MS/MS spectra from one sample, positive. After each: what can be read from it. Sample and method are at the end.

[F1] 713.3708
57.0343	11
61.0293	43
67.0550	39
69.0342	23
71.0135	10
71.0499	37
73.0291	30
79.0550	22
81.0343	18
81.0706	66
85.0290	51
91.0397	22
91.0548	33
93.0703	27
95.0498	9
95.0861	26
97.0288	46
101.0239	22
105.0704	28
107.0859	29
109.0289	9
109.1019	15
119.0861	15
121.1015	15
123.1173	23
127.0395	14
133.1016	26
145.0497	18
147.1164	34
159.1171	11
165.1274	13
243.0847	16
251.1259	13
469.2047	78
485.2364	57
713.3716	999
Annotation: Likely formula C34H58O14 ([M+Na]+, ion C34H58NaO14+). Estimated probability 0.74. Collision energy 27.5.
Fragment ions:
713.3716 precursor
485.2364 C22H38NaO10+
469.2047 C21H34NaO10+
251.1259 C12H20NaO4+
243.0847 C9H16NaO6+
165.1274 C11H17O+
159.1171 C12H15+
147.1164 C11H15+
145.0497 C6H9O4+
133.1016 C10H13+
127.0395 C6H7O3+
123.1173 C9H15+
121.1015 C9H13+
119.0861 C9H11+
109.1019 C8H13+
109.0289 C6H5O2+
107.0859 C8H11+
105.0704 C8H9+
101.0239 C4H5O3+
97.0288 C5H5O2+
95.0861 C7H11+
95.0498 C6H7O+
93.0703 C7H9+
91.0548 C7H7+
91.0397 C3H7O3+
85.0290 C4H5O2+
81.0706 C6H9+
81.0343 C5H5O+
79.0550 C6H7+
73.0291 C3H5O2+
71.0499 C4H7O+
71.0135 C3H3O2+
69.0342 C4H5O+
67.0550 C5H7+
61.0293 C2H5O2+
57.0343 C3H5O+

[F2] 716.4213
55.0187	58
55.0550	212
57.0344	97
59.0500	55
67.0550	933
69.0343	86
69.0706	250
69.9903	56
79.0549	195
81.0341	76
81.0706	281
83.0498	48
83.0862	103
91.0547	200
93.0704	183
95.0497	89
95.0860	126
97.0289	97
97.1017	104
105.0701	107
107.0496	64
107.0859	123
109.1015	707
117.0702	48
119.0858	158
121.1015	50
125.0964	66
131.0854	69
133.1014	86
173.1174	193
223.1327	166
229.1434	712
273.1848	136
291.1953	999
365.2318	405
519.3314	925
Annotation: Best ion formula, uncertain: C36H62NO13+. Estimated probability 0.63. Collision energy 27.5.
Fragment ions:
519.3314 C30H47O7+
365.2318 C21H33O5+
291.1953 C18H27O3+
273.1848 C18H25O2+
229.1434 C12H21O4+
223.1327 C13H19O3+
173.1174 C9H17O3+
133.1014 C10H13+
131.0854 C10H11+
125.0964 C8H13O+
121.1015 C9H13+
119.0858 C9H11+
117.0702 C9H9+
109.1015 C8H13+
107.0859 C8H11+
107.0496 C7H7O+
105.0701 C8H9+
97.1017 C7H13+
97.0289 C5H5O2+
95.0860 C7H11+
95.0497 C6H7O+
93.0704 C7H9+
91.0547 C7H7+
83.0862 C6H11+
83.0498 C5H7O+
81.0706 C6H9+
81.0341 C5H5O+
79.0549 C6H7+
69.0706 C5H9+
69.0343 C4H5O+
67.0550 C5H7+
59.0500 C3H7O+
57.0344 C3H5O+
55.0550 C4H7+
55.0187 C3H3O+

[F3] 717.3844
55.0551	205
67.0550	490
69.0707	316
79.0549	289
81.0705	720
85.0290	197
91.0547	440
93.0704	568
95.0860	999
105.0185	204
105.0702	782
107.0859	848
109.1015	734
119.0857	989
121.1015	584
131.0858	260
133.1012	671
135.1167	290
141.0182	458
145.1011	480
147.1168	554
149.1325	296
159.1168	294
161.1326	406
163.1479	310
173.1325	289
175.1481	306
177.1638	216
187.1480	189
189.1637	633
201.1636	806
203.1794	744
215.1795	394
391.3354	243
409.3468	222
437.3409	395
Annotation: Best ion formula, uncertain: C39H57O12+. Estimated probability 0.63. Collision energy 27.5.
Fragment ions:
437.3409 C30H45O2+
409.3468 C29H45O+
391.3354 C29H43+
215.1795 C16H23+
203.1794 C15H23+
201.1636 C15H21+
189.1637 C14H21+
187.1480 C14H19+
177.1638 C13H21+
175.1481 C13H19+
173.1325 C13H17+
163.1479 C12H19+
161.1326 C12H17+
159.1168 C12H15+
149.1325 C11H17+
147.1168 C11H15+
145.1011 C11H13+
141.0182 C6H5O4+
135.1167 C10H15+
133.1012 C10H13+
131.0858 C10H11+
121.1015 C9H13+
119.0857 C9H11+
109.1015 C8H13+
107.0859 C8H11+
105.0702 C8H9+
105.0185 C3H5O4+
95.0860 C7H11+
93.0704 C7H9+
91.0547 C7H7+
85.0290 C4H5O2+
81.0705 C6H9+
79.0549 C6H7+
69.0707 C5H9+
67.0550 C5H7+
55.0551 C4H7+

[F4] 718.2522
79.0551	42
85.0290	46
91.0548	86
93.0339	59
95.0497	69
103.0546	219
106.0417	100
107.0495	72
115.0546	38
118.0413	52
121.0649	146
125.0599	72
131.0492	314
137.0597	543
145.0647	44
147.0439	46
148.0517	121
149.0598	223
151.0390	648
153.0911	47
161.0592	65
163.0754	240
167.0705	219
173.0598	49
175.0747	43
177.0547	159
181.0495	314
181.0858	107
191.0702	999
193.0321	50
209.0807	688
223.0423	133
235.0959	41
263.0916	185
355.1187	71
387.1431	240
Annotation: Tentative formulas, best first: C29H45NNaO18+ 0.56. The first would be C29H45NO18 as [M+Na]+. If C29H45NNaO18+: peaks explained: 387.1431 C21H23O7+, 355.1187 C20H19O6+, 263.0916 C14H15O5+, 235.0959 C13H15O4+, 223.0423 C5H12NaO8+, 209.0807 C11H13O4+, 193.0321 C4H10NaO7+, 191.0702 C11H11O3+, 181.0858 C10H13O3+, 181.0495 C9H9O4+, 177.0547 C10H9O3+, 175.0747 C11H11O2+, 173.0598 C11H9O2+, 167.0705 C9H11O3+, 163.0754 C10H11O2+, 161.0592 C10H9O2+, 153.0911 C9H13O2+, 151.0390 C8H7O3+, 149.0598 C9H9O2+, 147.0439 C9H7O2+, 145.0647 C10H9O+, 137.0597 C8H9O2+, 131.0492 C9H7O+, 125.0599 C7H9O2+, 121.0649 C8H9O+, 107.0495 C7H7O+, 103.0546 C8H7+, 95.0497 C6H7O+, 93.0339 C6H5O+, 91.0548 C7H7+, 85.0290 C4H5O2+, 79.0551 C6H7+. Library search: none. Collision energy 27.5.

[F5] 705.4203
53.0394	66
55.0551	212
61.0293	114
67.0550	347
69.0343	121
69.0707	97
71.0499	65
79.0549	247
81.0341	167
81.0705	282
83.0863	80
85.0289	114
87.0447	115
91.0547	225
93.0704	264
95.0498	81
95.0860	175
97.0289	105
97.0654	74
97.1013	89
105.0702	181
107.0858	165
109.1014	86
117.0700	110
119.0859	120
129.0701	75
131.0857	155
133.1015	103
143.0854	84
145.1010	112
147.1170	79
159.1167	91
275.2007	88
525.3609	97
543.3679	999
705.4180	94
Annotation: Losses from the precursor: C6H10O5 to 543.3679. Fragments with one fitting formula: 159.1167 C12H15+, 147.1170 C11H15+, 145.1010 C11H13+, 143.0854 C11H11+, 133.1015 C10H13+, 131.0857 C10H11+, 129.0701 C10H9+, 119.0859 C9H11+, 117.0700 C9H9+, 109.1014 C8H13+, 107.0858 C8H11+, 105.0702 C8H9+, 97.1013 C7H13+, 97.0289 C5H5O2+, 95.0860 C7H11+, 93.0704 C7H9+, 91.0547 C7H7+, 87.0447 C4H7O2+, 85.0289 C4H5O2+, 81.0341 C5H5O+. Often a marker: 91.0547 (benzyl or tropylium); isomers are possible. No formula scored well. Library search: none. Collision energy 27.5.

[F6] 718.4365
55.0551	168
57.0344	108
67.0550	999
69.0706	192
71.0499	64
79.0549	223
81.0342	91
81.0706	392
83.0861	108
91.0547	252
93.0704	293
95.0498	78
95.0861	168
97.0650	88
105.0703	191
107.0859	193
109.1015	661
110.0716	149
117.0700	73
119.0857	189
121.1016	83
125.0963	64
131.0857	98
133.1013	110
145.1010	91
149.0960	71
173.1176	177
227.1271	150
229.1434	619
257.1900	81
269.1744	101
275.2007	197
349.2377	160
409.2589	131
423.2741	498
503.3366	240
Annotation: Likely formula C36H60O13 ([M+NH4]+, ion C36H64NO13+). Estimated probability 0.77. Collision energy 27.5.
Fragment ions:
423.2741 C24H39O6+
409.2589 C23H37O6+
349.2377 C21H33O4+
275.2007 C18H27O2+
269.1744 C15H25O4+
257.1900 C18H25O+
229.1434 C12H21O4+
227.1271 C12H19O4+
173.1176 C9H17O3+
149.0960 C10H13O+
145.1010 C11H13+
133.1013 C10H13+
131.0857 C10H11+
125.0963 C8H13O+
121.1016 C9H13+
119.0857 C9H11+
117.0700 C9H9+
109.1015 C8H13+
107.0859 C8H11+
105.0703 C8H9+
97.0650 C6H9O+
95.0861 C7H11+
95.0498 C6H7O+
93.0704 C7H9+
91.0547 C7H7+
83.0861 C6H11+
81.0706 C6H9+
81.0342 C5H5O+
79.0549 C6H7+
71.0499 C4H7O+
69.0706 C5H9+
67.0550 C5H7+
57.0344 C3H5O+
55.0551 C4H7+

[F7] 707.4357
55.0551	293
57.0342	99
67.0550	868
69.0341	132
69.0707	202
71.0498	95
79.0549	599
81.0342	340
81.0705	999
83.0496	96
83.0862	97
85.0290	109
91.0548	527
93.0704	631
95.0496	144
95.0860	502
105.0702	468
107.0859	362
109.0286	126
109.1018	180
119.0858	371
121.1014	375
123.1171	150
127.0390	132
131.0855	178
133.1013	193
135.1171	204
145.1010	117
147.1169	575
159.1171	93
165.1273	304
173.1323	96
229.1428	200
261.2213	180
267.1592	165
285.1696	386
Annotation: Best ion formula, uncertain: C39H63O11+. Estimated probability 0.81. Collision energy 27.5.
Fragment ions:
285.1696 C15H25O5+
267.1592 C15H23O4+
261.2213 C18H29O+
229.1428 C12H21O4+
173.1323 C13H17+
165.1273 C11H17O+
159.1171 C12H15+
147.1169 C11H15+
145.1010 C11H13+
135.1171 C10H15+
133.1013 C10H13+
131.0855 C10H11+
127.0390 C6H7O3+
123.1171 C9H15+
121.1014 C9H13+
119.0858 C9H11+
109.1018 C8H13+
109.0286 C6H5O2+
107.0859 C8H11+
105.0702 C8H9+
95.0860 C7H11+
95.0496 C6H7O+
93.0704 C7H9+
91.0548 C7H7+
85.0290 C4H5O2+
83.0862 C6H11+
83.0496 C5H7O+
81.0705 C6H9+
81.0342 C5H5O+
79.0549 C6H7+
71.0498 C4H7O+
69.0707 C5H9+
69.0341 C4H5O+
67.0550 C5H7+
57.0342 C3H5O+
55.0551 C4H7+

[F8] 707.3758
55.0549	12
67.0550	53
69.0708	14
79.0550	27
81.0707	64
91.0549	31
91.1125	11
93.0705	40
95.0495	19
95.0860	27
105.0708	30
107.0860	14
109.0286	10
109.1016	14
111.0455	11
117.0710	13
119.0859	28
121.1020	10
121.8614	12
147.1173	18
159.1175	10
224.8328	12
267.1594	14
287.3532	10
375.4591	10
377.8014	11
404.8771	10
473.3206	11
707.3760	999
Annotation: Fragments with one fitting formula: 147.1173 C11H15+, 119.0859 C9H11+, 109.1016 C8H13+, 109.0286 C6H5O2+, 107.0860 C8H11+, 95.0860 C7H11+, 95.0495 C6H7O+, 93.0705 C7H9+. No formula scored well. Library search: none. Collision energy 27.5.

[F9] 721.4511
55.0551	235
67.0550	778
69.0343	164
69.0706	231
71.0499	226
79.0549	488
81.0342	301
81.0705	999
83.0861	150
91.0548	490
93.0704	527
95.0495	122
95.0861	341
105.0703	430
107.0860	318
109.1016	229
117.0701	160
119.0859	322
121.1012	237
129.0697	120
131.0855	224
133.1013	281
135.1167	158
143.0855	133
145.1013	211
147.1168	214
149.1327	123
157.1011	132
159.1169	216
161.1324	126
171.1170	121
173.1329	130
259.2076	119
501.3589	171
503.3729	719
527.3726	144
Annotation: Best ion formula, uncertain: C40H65O11+. Estimated probability 0.56. Collision energy 27.5.
Fragment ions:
527.3726 C33H51O5+
503.3729 C31H51O5+
501.3589 C31H49O5+
173.1329 C13H17+
171.1170 C13H15+
161.1324 C12H17+
159.1169 C12H15+
157.1011 C12H13+
149.1327 C11H17+
147.1168 C11H15+
145.1013 C11H13+
143.0855 C11H11+
135.1167 C10H15+
133.1013 C10H13+
131.0855 C10H11+
129.0697 C10H9+
121.1012 C9H13+
119.0859 C9H11+
117.0701 C9H9+
109.1016 C8H13+
107.0860 C8H11+
105.0703 C8H9+
95.0861 C7H11+
95.0495 C6H7O+
93.0704 C7H9+
91.0548 C7H7+
83.0861 C6H11+
81.0705 C6H9+
81.0342 C5H5O+
79.0549 C6H7+
71.0499 C4H7O+
69.0706 C5H9+
69.0343 C4H5O+
67.0550 C5H7+
55.0551 C4H7+

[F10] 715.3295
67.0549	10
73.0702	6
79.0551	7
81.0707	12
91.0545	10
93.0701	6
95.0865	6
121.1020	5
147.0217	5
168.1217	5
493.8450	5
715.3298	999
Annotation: [M+Na]+ of C36H52O13; probably CC1OC(OC2C(CO)OC(OC3C=C4CCC5C(CCC6(C)C(c7ccc(=O)oc7)CCC56O)C4(C)CC3)C(O)C2O)C(O)C(O)C1O or a near isomer. Estimated probability 0.84. Collision energy 27.5.
Fragment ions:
715.3298 precursor
121.1020 C9H13+
95.0865 C7H11+
93.0701 C7H9+
91.0545 C7H7+
81.0707 C6H9+
79.0551 C6H7+
67.0549 C5H7+
Possible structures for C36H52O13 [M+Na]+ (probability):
CC1OC(OC2C(CO)OC(OC3C=C4CCC5C(CCC6(C)C(c7ccc(=O)oc7)CCC56O)C4(C)CC3)C(O)C2O)C(O)C(O)C1O (0.84)
something else (0.16)

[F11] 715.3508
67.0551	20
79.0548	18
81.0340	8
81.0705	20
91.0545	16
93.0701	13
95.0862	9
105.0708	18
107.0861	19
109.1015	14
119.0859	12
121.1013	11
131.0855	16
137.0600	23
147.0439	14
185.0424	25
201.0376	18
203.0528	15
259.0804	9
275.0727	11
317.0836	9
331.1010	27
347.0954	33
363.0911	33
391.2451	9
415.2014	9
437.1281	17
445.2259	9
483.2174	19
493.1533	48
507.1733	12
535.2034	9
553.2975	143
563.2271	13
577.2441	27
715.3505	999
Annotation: Likely formula C33H56O15 ([M+Na]+, ion C33H56NaO15+). Estimated probability 0.77. Collision energy 27.5.
Fragment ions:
715.3505 precursor
553.2975 C27H46NaO10+
535.2034 C23H35O14+
493.1533 C18H30NaO14+
391.2451 C21H36NaO5+
347.0954 C12H20NaO10+
331.1010 C12H20NaO9+
317.0836 C11H18NaO9+
259.0804 C11H15O7+
203.0528 C6H12NaO6+
201.0376 C6H10NaO6+
185.0424 C6H10NaO5+
147.0439 C9H7O2+
137.0600 C8H9O2+
131.0855 C10H11+
121.1013 C9H13+
119.0859 C9H11+
109.1015 C8H13+
107.0861 C8H11+
105.0708 C8H9+
95.0862 C7H11+
93.0701 C7H9+
91.0545 C7H7+
81.0705 C6H9+
81.0340 C5H5O+
79.0548 C6H7+
67.0551 C5H7+

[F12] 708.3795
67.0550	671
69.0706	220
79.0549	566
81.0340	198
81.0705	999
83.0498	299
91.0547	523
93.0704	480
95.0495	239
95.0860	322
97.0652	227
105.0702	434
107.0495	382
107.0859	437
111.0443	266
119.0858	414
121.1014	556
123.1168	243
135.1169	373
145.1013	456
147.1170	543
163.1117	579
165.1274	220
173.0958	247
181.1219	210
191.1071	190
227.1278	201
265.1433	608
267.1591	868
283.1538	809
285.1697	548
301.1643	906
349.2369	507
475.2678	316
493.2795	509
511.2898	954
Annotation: Likely formula C33H54O15 ([M+NH4]+, ion C33H58NO15+). Estimated probability 0.88. Collision energy 27.5.
Fragment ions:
511.2898 C27H43O9+
349.2369 C21H33O4+
301.1643 C15H25O6+
285.1697 C15H25O5+
283.1538 C15H23O5+
267.1591 C15H23O4+
265.1433 C15H21O4+
227.1278 C12H19O4+
191.1071 C12H15O2+
181.1219 C11H17O2+
173.0958 C12H13O+
165.1274 C11H17O+
163.1117 C11H15O+
147.1170 C11H15+
145.1013 C11H13+
135.1169 C10H15+
123.1168 C9H15+
121.1014 C9H13+
119.0858 C9H11+
111.0443 C6H7O2+
107.0859 C8H11+
107.0495 C7H7O+
105.0702 C8H9+
97.0652 C6H9O+
95.0860 C7H11+
95.0495 C6H7O+
93.0704 C7H9+
91.0547 C7H7+
83.0498 C5H7O+
81.0705 C6H9+
81.0340 C5H5O+
79.0549 C6H7+
69.0706 C5H9+
67.0550 C5H7+

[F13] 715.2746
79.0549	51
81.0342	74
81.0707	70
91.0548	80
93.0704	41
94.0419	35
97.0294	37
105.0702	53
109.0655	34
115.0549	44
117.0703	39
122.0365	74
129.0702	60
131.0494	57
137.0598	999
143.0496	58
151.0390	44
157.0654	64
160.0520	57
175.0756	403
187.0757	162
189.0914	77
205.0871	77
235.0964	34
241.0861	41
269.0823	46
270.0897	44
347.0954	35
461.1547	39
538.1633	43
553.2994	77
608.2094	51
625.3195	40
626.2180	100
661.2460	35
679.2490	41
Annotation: Likely formula C40H42O12 ([M+H]+, ion C40H43O12+). Estimated probability 0.82. Collision energy 27.5.
Fragment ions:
241.0861 C15H13O3+
189.0914 C12H13O2+
187.0757 C12H11O2+
175.0756 C11H11O2+
157.0654 C11H9O+
151.0390 C8H7O3+
143.0496 C10H7O+
137.0598 C8H9O2+
131.0494 C9H7O+
129.0702 C10H9+
115.0549 C9H7+
105.0702 C8H9+
93.0704 C7H9+
91.0548 C7H7+
81.0707 C6H9+
81.0342 C5H5O+
79.0549 C6H7+
Possible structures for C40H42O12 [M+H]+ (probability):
COc1cc(C2OCC3C(c4cc(OC)c(O)c(-c5cc(C6OCC7C(c8ccc(O)c(OC)c8)OCC67)cc(OC)c5O)c4)OCC23)ccc1O (0.43)
something else (0.57)

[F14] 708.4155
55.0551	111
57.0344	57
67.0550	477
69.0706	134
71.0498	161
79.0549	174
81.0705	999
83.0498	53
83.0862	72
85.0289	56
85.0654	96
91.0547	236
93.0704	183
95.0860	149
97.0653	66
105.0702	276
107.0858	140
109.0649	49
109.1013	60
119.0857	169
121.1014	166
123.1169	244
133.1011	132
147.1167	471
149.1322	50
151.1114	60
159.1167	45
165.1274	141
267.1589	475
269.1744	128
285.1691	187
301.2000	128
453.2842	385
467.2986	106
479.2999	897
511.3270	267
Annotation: Likely formula C34H58O14 ([M+NH4]+, ion C34H62NO14+). Estimated probability 0.84. Collision energy 27.5.
Fragment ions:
511.3270 C28H47O8+
453.2842 C25H41O7+
301.2000 C16H29O5+
285.1691 C15H25O5+
269.1744 C15H25O4+
267.1589 C15H23O4+
165.1274 C11H17O+
159.1167 C12H15+
151.1114 C10H15O+
149.1322 C11H17+
147.1167 C11H15+
133.1011 C10H13+
123.1169 C9H15+
121.1014 C9H13+
119.0857 C9H11+
109.1013 C8H13+
109.0649 C7H9O+
107.0858 C8H11+
105.0702 C8H9+
97.0653 C6H9O+
95.0860 C7H11+
93.0704 C7H9+
91.0547 C7H7+
85.0654 C5H9O+
85.0289 C4H5O2+
83.0862 C6H11+
83.0498 C5H7O+
81.0705 C6H9+
79.0549 C6H7+
71.0498 C4H7O+
69.0706 C5H9+
67.0550 C5H7+
57.0344 C3H5O+
55.0551 C4H7+

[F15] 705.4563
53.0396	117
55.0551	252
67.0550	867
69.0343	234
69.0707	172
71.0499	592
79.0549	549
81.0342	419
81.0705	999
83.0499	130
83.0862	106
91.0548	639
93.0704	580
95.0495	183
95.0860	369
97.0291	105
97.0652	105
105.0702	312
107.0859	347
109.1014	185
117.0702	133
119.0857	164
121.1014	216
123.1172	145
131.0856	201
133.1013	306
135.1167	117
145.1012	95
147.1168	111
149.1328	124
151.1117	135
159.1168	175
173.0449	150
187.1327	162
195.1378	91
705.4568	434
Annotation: Fragments with one fitting formula: 173.0449 C7H9O5+, 159.1168 C12H15+, 151.1117 C10H15O+, 149.1328 C11H17+, 147.1168 C11H15+, 145.1012 C11H13+, 135.1167 C10H15+, 133.1013 C10H13+, 131.0856 C10H11+, 123.1172 C9H15+, 121.1014 C9H13+, 119.0857 C9H11+, 117.0702 C9H9+, 109.1014 C8H13+, 107.0859 C8H11+, 105.0702 C8H9+, 97.0652 C6H9O+, 95.0860 C7H11+, 95.0495 C6H7O+, 93.0704 C7H9+, 91.0548 C7H7+. Often a marker: 91.0548 (benzyl or tropylium); isomers are possible. No formula scored well. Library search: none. Collision energy 27.5.

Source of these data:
Study organism: Sesbania cannabina
MS platform: Q Exactive
Study: Reference metabolome of Sesbania cannabina, several tissues, redundant spectra removed
